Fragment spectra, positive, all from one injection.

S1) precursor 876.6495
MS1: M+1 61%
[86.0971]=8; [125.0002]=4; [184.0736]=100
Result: Ion C51H91NO8P+, likely [M+H]+ of C51H90NO8P; structure open. Class: Glycerophospholipids. (p = 0.88). tR 11.5 min.
Peaks: 86.0971 = C5H12N+; 184.0736 = C5H15NO4P+

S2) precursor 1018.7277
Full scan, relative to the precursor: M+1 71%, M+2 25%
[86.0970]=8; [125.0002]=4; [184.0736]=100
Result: A weak lead: PC 54:12, C62H100NO8P, [M+H]+. (p = 0.56). tR 11.5 min.
Peaks: 86.0970 = C5H12N+; 184.0736 = C5H15NO4P+

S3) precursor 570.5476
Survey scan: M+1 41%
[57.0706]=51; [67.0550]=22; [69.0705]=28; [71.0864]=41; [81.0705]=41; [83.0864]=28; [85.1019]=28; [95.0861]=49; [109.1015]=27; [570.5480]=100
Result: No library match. Ranked ion formulas (unconfirmed): C35H72NO4+ 0.67. Assuming C35H72NO4+: fragments: 109.1015 C8H13+, 95.0861 C7H11+, 85.1019 C6H13+, 83.0864 C6H11+, 81.0705 C6H9+, 71.0864 C5H11+, 69.0705 C5H9+, 67.0550 C5H7+, 57.0706 C4H9+. tR 11.6 min.

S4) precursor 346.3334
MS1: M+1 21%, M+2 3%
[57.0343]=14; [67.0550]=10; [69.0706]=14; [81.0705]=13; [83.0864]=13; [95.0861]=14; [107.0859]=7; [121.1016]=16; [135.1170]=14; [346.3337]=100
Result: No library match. No confident formula. Low-mass fragments fit 135.1170 C10H15+, 121.1016 C9H13+, 107.0859 C8H11+, 95.0861 C7H11+, 83.0864 C6H11+, 81.0705 C6H9+, 69.0706 C5H9+, 67.0550 C5H7+, 57.0343 C3H5O+. tR 11.6 min.

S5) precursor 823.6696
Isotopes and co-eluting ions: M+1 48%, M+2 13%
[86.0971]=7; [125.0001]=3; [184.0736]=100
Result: Ion C48H92N2O6P+, likely [M+H]+ of C48H91N2O6P; structure open. Class: Sphingolipids. (p = 0.86). tR 11.6 min.
Peaks: 86.0971 = C5H12N+; 184.0736 = C5H15NO4P+

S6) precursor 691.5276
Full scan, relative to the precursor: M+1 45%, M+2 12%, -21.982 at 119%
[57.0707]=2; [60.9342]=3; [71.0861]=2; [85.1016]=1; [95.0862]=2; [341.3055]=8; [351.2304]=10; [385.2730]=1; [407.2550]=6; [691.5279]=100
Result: Best ion formula, uncertain: C43H72NaO5+. tR 11.6 min.
Peaks: 57.0707 = C4H9+; 71.0861 = C5H11+; 85.1016 = C6H13+; 95.0862 = C7H11+; 341.3055 = C21H41O3+; 351.2304 = C22H32NaO2+; 385.2730 = C23H38NaO3+; 691.5279 = C43H72NaO5+ (precursor)

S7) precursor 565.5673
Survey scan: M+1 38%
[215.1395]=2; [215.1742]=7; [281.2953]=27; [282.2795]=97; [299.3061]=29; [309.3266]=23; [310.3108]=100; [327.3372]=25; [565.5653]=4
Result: [M+H]+ of C36H72N2O2; probably N-[2-(hexadecanoylamino)ethyl]octadecanamide, CCCCCCCCCCCCCCCCCC(=O)NCCNC(=O)CCCCCCCCCCCCCCC or a near isomer. Class: Fatty Acyls. (p = 0.73). tR 11.7 min.
Peaks: 281.2953 = C18H37N2+; 282.2795 = C18H36NO+; 299.3061 = C18H39N2O+; 309.3266 = C20H41N2+; 310.3108 = C20H40NO+; 565.5653 = C36H73N2O2+ (precursor)
Possible structures for C36H72N2O2 [M+H]+ (probability): 0.73 N-[2-(hexadecanoylamino)ethyl]octadecanamide, CCCCCCCCCCCCCCCCCC(=O)NCCNC(=O)CCCCCCCCCCCCCCC; 0.27 other

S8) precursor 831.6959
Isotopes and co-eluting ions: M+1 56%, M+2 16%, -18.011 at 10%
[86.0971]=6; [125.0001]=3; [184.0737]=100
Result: Best ion formula, uncertain: C47H96N2O7P+. Another ion of the same compound would help confirm this. (p = 0.89). tR 11.7 min.
Peaks: 86.0971 = C5H12N+; 184.0737 = C5H15NO4P+

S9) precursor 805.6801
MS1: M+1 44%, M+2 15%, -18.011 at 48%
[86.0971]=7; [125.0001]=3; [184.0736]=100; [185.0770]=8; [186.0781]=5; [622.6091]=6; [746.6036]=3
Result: Best ion formula, uncertain: C45H94N2O7P+. (p = 0.74). tR 11.8 min.
Peaks: 86.0971 = C5H12N+; 184.0736 = C5H15NO4P+

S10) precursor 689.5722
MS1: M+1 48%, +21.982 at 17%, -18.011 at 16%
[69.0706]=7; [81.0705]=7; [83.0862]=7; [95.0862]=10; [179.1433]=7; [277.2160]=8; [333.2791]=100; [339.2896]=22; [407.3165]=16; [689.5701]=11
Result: Best ion formula, uncertain: C43H77O6+. tR 11.8 min.
Peaks: 69.0706 = C5H9+; 81.0705 = C6H9+; 83.0862 = C6H11+; 95.0862 = C7H11+; 179.1433 = C12H19O+; 333.2791 = C22H37O2+; 339.2896 = C21H39O3+; 407.3165 = C25H43O4+; 689.5701 = C43H77O6+ (precursor)

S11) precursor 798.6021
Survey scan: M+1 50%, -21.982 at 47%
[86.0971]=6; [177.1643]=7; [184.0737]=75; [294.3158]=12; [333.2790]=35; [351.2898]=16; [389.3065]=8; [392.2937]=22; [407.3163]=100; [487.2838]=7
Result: Best ion formula, uncertain: C45H85NO8P+. Class: Glycerophospholipids. (p = 0.87). tR 11.8 min.
Peaks: 86.0971 = C5H12N+; 177.1643 = C13H21+; 184.0737 = C5H15NO4P+; 294.3158 = C20H40N+; 351.2898 = C22H39O3+; 389.3065 = C25H41O3+; 392.2937 = C20H43NO4P+; 407.3163 = C25H43O4+; 487.2838 = C25H44O7P+

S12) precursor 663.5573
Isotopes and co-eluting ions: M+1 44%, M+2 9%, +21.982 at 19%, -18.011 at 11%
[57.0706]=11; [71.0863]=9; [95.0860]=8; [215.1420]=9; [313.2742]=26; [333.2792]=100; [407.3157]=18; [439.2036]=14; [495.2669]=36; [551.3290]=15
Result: Best ion formula, uncertain: C41H75O6+. tR 11.8 min.
Peaks: 57.0706 = C4H9+; 71.0863 = C5H11+; 95.0860 = C7H11+; 313.2742 = C19H37O3+; 333.2792 = C22H37O2+

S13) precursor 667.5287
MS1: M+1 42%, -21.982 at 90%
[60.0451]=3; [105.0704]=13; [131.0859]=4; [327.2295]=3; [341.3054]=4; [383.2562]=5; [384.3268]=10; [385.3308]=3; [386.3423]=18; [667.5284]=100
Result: The ion is C41H72NaO5+. Another ion of the same compound would help confirm this. tR 11.9 min.

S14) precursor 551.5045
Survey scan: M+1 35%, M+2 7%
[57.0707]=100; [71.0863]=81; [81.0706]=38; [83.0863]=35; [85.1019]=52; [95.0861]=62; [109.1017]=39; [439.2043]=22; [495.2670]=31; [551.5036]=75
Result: Best ion formula, uncertain: C35H67O4+. tR 11.9 min.
Peaks: 57.0707 = C4H9+; 71.0863 = C5H11+; 81.0706 = C6H9+; 83.0863 = C6H11+; 85.1019 = C6H13+; 95.0861 = C7H11+; 109.1017 = C8H13+; 551.5036 = C35H67O4+ (precursor)

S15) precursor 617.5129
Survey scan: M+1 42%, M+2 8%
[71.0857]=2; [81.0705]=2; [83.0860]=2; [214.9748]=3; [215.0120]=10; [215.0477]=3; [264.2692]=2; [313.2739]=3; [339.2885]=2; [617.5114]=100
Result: The ion is C37H70NaO5+. Another ion of the same compound would help confirm this. tR 11.9 min.

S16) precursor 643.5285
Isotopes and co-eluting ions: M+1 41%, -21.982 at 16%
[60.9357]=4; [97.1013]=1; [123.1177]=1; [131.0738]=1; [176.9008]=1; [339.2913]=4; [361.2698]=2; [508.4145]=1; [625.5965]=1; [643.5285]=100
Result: Best ion formula, uncertain: C39H72NaO5+. tR 11.9 min.

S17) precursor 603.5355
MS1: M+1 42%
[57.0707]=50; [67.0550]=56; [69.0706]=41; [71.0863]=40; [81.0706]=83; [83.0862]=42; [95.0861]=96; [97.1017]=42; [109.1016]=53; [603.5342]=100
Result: Best ion formula, uncertain: C39H71O4+. (p = 0.81). tR 12.0 min.
Peaks: 57.0707 = C4H9+; 67.0550 = C5H7+; 69.0706 = C5H9+; 71.0863 = C5H11+; 81.0706 = C6H9+; 83.0862 = C6H11+; 95.0861 = C7H11+; 97.1017 = C7H13+; 109.1016 = C8H13+; 603.5342 = C39H71O4+ (precursor)

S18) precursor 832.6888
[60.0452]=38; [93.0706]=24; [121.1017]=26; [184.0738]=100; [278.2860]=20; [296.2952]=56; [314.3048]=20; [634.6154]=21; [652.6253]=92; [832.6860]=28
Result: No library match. No confident formula. Losses from the precursor: C6H12O6 to 652.6253. Low-mass fragments fit 121.1017 C9H13+, 93.0706 C7H9+, 60.0452 C2H6NO+. The spectrum may be mixed. tR 12.1 min.

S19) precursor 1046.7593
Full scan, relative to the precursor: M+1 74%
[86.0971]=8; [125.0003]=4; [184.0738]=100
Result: Likely the lipid PC 56:12 (C64H104NO8P, [M+H]+). (p = 0.83). tR 12.1 min.
Peaks: 86.0971 = C5H12N+; 125.0003 = C2H6O4P+; 184.0738 = C5H15NO4P+

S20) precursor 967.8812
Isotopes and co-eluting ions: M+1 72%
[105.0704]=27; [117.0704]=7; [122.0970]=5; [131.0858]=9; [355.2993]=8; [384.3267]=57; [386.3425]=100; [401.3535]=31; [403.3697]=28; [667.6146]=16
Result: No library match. No confident formula. Low-mass fragments fit 131.0858 C10H11+, 122.0970 C8H12N+, 117.0704 C9H9+, 105.0704 C8H9+. tR 12.1 min.

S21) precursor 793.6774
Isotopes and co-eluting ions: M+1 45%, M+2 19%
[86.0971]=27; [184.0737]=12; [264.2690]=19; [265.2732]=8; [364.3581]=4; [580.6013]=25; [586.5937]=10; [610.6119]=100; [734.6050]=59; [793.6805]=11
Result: Best ion formula, uncertain: C48H90NO7+. What was isolated is the M+1 isotope of that ion. tR 12.2 min.

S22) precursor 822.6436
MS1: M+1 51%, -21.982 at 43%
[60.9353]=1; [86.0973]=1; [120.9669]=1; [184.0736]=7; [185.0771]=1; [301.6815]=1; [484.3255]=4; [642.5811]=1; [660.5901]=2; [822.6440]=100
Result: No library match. No confident formula. Low-mass fragments fit 86.0973 C5H12N+. tR 12.2 min.

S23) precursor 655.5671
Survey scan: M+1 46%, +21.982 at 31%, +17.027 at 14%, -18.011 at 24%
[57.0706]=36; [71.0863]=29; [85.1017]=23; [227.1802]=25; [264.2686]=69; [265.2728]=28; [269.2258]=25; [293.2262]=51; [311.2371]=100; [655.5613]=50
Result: Best ion formula, uncertain: C41H76NaO4+. Another ion of the same compound would help confirm this. (p = 0.70). tR 12.2 min.
Peaks: 57.0706 = C4H9+; 71.0863 = C5H11+; 85.1017 = C6H13+; 227.1802 = C17H23+; 311.2371 = C20H32NaO+; 655.5613 = C41H76NaO4+ (precursor)

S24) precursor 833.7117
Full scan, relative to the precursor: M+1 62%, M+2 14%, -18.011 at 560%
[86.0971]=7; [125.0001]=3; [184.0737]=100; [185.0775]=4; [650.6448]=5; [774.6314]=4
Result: Ion C47H98N2O7P+, likely [M+H]+ of C47H97N2O7P; structure open. (p = 0.88). tR 12.3 min.
Peaks: 86.0971 = C5H12N+; 184.0737 = C5H15NO4P+

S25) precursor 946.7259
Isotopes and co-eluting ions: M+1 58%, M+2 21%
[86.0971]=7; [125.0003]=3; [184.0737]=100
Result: Ion C56H101NO8P+, likely [M+H]+ of C56H100NO8P; structure open. (p = 0.85). tR 12.3 min.
Peaks: 86.0971 = C5H12N+; 184.0737 = C5H15NO4P+

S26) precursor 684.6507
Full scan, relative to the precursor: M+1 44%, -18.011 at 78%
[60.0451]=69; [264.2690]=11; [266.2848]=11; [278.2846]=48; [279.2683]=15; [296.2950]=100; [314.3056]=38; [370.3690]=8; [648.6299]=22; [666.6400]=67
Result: A weak lead: Cer 42:0;O4, C42H85NO5, [M+H]+. (p = 0.86). tR 12.3 min.
Peaks: 60.0451 = C2H6NO+; 264.2690 = C18H34N+; 266.2848 = C18H36N+; 278.2846 = C19H36N+; 296.2950 = C19H38NO+; 314.3056 = C19H40NO2+; 370.3690 = C23H48NO2+; 648.6299 = C42H82NO3+; 666.6400 = C42H84NO4+

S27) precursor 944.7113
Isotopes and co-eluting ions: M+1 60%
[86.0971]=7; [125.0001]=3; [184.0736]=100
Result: Ion C56H99NO8P+, likely [M+H]+ of C56H98NO8P; structure open. (p = 0.90). tR 12.4 min.
Peaks: 86.0971 = C5H12N+; 184.0736 = C5H15NO4P+

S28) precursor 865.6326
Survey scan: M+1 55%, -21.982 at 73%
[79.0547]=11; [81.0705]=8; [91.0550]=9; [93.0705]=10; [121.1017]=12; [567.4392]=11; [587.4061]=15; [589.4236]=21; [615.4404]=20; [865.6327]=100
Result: Best ion formula, uncertain: C55H86NaO6+. tR 12.4 min.
Peaks: 79.0547 = C6H7+; 81.0705 = C6H9+; 91.0550 = C7H7+; 93.0705 = C7H9+; 121.1017 = C9H13+; 567.4392 = C35H60NaO4+; 589.4236 = C37H58NaO4+; 615.4404 = C39H60NaO4+; 865.6327 = C55H86NaO6+ (precursor)

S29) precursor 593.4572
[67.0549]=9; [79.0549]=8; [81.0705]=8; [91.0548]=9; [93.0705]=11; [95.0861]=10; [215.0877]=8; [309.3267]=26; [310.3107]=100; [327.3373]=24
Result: Best ion formula, uncertain: C39H61O4+. This scan alone may not settle the call. Much of the strong signal is not assigned to this ion. The spectrum may be mixed. tR 12.4 min.

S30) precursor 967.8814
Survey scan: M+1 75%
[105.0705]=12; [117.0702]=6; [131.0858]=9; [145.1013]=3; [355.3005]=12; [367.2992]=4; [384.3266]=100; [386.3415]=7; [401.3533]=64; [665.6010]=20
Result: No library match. No confident formula. Low-mass fragments fit 131.0858 C10H11+, 117.0702 C9H9+, 105.0705 C8H9+. tR 12.4 min.

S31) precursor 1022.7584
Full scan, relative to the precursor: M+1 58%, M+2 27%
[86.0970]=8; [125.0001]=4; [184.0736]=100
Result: Likely the lipid PC 54:10 (C62H104NO8P, [M+H]+). (p = 0.72). tR 12.5 min.
Peaks: 86.0970 = C5H12N+; 184.0736 = C5H15NO4P+

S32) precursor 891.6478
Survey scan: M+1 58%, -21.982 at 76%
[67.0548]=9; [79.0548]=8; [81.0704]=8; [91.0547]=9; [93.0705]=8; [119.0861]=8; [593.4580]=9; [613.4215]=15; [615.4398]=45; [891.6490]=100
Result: Ion C57H88NaO6+, likely [M+Na]+ of C57H88O6; structure open. Class: Glycerolipids. (p = 0.93). tR 12.5 min.
Peaks: 67.0548 = C5H7+; 79.0548 = C6H7+; 81.0704 = C6H9+; 91.0547 = C7H7+; 93.0705 = C7H9+; 119.0861 = C9H11+; 615.4398 = C39H60NaO4+; 891.6490 = C57H88NaO6+ (precursor)

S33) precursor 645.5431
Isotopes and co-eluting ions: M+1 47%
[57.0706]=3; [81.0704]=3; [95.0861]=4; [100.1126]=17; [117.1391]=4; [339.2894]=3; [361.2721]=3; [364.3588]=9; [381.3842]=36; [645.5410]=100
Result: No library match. Ranked ion formulas (unconfirmed): C36H73N2O7+ 0.27. Low-mass fragments fit 117.1391 C6H17N2+, 100.1126 C6H14N+, 95.0861 C7H11+, 81.0704 C6H9+, 57.0706 C4H9+. tR 12.6 min.

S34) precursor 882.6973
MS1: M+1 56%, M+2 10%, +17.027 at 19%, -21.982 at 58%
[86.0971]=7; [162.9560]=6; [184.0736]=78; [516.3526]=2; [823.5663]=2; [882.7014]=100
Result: Best ion formula, uncertain: C51H97NO8P+. Class: Glycerophospholipids. (p = 0.84). tR 12.6 min.
Peaks: 86.0971 = C5H12N+; 184.0736 = C5H15NO4P+; 882.7014 = C51H97NO8P+ (precursor)

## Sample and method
Species: Danio rerio
MS platform: Thermo Q Exactive HF-X Orbitrap
Preparation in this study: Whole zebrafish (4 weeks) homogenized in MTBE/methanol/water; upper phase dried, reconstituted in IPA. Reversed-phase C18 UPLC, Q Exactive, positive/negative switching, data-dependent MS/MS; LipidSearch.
Genotype: wild type
Material: muscle
Method: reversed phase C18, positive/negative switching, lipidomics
Time: 4 weeks
Sample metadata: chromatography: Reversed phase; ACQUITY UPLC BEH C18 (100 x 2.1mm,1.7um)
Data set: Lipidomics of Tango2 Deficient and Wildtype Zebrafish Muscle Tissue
